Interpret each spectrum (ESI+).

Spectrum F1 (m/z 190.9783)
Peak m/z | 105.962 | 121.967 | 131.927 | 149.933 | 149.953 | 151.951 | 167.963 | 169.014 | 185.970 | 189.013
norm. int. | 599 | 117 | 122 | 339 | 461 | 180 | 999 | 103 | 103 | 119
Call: Likely inorganic or metal-containing ion. A better scan would help confirm this. Confidence 0.78. Retention time: 10.9 min.

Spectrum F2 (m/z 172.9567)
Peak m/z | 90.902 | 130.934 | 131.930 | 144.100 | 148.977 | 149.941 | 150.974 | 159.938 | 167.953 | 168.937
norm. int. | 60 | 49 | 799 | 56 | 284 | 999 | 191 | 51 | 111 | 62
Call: Likely inorganic or metal-containing ion. Confidence 0.80. Retention time: 10.9 min.

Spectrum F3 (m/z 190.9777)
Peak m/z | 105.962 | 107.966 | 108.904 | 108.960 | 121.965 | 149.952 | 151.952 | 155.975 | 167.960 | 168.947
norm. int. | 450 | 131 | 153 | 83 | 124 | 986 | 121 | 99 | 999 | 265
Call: Likely inorganic or metal-containing ion. Confidence 0.80. Retention time: 10.9 min.

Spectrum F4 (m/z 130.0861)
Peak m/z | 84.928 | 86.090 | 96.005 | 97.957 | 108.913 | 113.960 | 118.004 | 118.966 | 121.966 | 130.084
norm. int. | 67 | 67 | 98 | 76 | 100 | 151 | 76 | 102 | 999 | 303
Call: Tentative composition C6H12NO2+. Some main peaks are unassigned, so the spectrum may be mixed. Retention time: 10.9 min.

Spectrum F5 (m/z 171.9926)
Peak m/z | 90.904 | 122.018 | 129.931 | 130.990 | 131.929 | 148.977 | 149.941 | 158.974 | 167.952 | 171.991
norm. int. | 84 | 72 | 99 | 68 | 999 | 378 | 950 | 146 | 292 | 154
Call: Likely inorganic or metal-containing ion. Confidence 0.80. Retention time: 10.9 min.

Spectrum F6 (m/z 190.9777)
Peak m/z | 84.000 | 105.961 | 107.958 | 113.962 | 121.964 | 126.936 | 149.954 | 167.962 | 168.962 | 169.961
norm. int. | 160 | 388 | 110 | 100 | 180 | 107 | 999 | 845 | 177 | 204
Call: Likely inorganic or metal-containing ion. Confidence 0.80. Retention time: 10.9 min.

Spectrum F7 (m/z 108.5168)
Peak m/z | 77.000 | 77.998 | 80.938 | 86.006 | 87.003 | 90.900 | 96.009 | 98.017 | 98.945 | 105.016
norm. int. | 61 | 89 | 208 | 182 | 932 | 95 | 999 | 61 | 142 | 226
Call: Not annotated. Retention time: 10.9 min.

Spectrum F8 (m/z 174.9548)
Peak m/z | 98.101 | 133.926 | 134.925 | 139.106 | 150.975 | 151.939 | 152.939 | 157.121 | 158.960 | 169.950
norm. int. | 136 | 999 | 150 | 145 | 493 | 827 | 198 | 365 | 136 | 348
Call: Likely inorganic or metal-containing ion. A better scan would help confirm this. Confidence 0.78. Retention time: 10.9 min.

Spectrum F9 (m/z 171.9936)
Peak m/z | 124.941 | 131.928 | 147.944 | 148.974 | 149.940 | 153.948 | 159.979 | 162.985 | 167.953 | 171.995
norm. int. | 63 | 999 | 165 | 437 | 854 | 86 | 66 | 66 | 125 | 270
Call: Likely inorganic or metal-containing ion. Confidence 0.80. Retention time: 10.9 min.

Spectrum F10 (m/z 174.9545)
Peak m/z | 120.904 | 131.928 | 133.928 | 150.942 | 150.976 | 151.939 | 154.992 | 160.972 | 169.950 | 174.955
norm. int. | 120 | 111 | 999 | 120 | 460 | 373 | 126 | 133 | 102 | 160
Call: Likely inorganic or metal-containing ion. A better scan would help confirm this. Confidence 0.78. Retention time: 11.0 min.

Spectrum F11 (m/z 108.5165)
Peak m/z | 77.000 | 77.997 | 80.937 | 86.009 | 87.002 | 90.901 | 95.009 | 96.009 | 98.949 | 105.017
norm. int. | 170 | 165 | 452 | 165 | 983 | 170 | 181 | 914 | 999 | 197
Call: Unassigned. Retention time: 11.0 min.

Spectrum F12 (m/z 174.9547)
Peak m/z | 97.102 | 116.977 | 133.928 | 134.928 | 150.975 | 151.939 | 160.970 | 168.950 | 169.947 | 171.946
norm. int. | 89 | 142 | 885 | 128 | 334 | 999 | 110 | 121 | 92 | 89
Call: Likely inorganic or metal-containing ion. A better scan would help confirm this. Confidence 0.78. Retention time: 11.1 min.

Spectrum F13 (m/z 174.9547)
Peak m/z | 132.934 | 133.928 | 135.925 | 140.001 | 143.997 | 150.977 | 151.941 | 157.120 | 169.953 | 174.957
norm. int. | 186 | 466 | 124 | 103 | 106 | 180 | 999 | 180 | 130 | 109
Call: Likely inorganic or metal-containing ion. Confidence 0.80. Retention time: 11.1 min.

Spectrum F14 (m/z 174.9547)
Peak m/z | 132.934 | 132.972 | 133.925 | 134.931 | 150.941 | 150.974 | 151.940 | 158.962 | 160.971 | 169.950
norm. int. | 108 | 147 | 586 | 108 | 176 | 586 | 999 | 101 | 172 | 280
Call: Likely inorganic or metal-containing ion. A better scan would help confirm this. Confidence 0.78. Retention time: 11.1 min.

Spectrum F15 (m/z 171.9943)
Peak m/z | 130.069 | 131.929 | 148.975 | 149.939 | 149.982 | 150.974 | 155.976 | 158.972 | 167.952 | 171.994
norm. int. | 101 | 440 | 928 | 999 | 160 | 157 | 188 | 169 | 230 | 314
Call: Likely inorganic or metal-containing ion. Confidence 0.80. Retention time: 11.1 min.

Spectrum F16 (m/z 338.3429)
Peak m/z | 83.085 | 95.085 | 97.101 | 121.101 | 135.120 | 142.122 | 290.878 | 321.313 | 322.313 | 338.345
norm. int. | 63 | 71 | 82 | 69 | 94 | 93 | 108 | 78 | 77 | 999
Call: Tentative composition C22H44NO+. A better scan would help confirm this. Retention time: 11.1 min.

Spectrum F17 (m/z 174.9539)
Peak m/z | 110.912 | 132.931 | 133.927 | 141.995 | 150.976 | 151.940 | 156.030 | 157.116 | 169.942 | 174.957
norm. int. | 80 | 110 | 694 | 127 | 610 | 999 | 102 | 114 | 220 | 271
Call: Likely inorganic or metal-containing ion. Confidence 0.80. Retention time: 11.1 min.

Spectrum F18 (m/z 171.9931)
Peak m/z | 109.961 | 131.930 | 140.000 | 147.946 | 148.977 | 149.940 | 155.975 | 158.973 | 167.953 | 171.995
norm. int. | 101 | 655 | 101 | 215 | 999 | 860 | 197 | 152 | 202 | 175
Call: Likely inorganic or metal-containing ion. Confidence 0.80. Retention time: 11.1 min.

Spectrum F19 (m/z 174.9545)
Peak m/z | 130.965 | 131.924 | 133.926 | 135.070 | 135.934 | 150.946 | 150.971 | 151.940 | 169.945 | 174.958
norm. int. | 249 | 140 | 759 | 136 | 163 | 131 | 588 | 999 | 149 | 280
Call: Likely inorganic or metal-containing ion. A better scan would help confirm this. Confidence 0.78. Retention time: 11.2 min.

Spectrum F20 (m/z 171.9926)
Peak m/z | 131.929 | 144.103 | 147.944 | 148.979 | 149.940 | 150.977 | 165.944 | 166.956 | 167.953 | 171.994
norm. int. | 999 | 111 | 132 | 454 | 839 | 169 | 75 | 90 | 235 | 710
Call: Likely inorganic or metal-containing ion. Confidence 0.80. Retention time: 11.2 min.

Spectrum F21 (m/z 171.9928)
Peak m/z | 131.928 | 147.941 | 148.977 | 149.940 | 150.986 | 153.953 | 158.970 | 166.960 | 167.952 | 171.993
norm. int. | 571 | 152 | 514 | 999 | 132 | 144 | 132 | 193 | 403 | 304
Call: Likely inorganic or metal-containing ion. Confidence 0.80. Retention time: 11.2 min.

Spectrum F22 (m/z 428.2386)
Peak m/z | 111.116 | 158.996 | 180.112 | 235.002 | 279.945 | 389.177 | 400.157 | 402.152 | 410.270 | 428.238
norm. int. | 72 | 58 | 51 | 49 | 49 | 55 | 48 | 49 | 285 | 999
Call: No confident match or formula. Retention time: 11.2 min.

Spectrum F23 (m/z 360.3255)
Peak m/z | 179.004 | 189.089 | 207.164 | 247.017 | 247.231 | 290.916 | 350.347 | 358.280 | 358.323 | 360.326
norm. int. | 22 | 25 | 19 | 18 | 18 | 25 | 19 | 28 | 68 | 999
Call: Tentative composition C24H42NO+. A better scan would help confirm this. Retention time: 11.2 min.

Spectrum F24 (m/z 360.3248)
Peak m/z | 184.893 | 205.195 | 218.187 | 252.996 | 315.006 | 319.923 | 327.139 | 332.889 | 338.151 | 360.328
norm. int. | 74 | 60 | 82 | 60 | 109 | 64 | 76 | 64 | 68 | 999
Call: Tentative composition C24H42NO+. A better scan would help confirm this. Retention time: 11.3 min.

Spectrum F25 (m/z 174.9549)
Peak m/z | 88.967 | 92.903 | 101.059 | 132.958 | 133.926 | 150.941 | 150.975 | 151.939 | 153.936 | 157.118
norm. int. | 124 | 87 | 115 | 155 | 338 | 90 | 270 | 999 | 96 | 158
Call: Likely inorganic or metal-containing ion. Confidence 0.80. Retention time: 11.3 min.

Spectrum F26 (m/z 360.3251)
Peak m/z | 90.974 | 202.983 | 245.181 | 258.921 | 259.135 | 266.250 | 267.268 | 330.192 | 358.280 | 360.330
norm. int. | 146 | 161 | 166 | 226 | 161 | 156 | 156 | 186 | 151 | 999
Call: Tentative composition C24H42NO+. A better scan would help confirm this. Retention time: 11.3 min.

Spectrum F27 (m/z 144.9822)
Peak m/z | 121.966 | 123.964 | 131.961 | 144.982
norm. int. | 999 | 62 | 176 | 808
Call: Likely inorganic or metal-containing ion. Confidence 0.80. Retention time: 11.3 min.

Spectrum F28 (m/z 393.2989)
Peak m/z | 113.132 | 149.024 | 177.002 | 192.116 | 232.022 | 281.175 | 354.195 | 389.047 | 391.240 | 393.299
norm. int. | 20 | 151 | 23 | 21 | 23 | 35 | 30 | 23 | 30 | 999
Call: Tentative composition C22H42NaO4+. A better scan would help confirm this. Retention time: 11.3 min.

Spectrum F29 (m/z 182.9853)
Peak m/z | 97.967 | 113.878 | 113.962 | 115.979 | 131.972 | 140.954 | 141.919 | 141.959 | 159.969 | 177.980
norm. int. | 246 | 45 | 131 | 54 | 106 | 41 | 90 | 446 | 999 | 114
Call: Likely inorganic or metal-containing ion. Confidence 0.80. Retention time: 11.3 min.

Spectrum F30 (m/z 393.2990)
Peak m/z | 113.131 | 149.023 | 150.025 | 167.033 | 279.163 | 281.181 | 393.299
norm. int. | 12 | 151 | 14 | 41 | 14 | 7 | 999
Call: Ion C22H42NaO4+, likely [M+Na]+ of C22H42O4; structure open. Retention time: 11.4 min.

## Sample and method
Mass spectrometer: maXis
Run details: run type: blank
Project: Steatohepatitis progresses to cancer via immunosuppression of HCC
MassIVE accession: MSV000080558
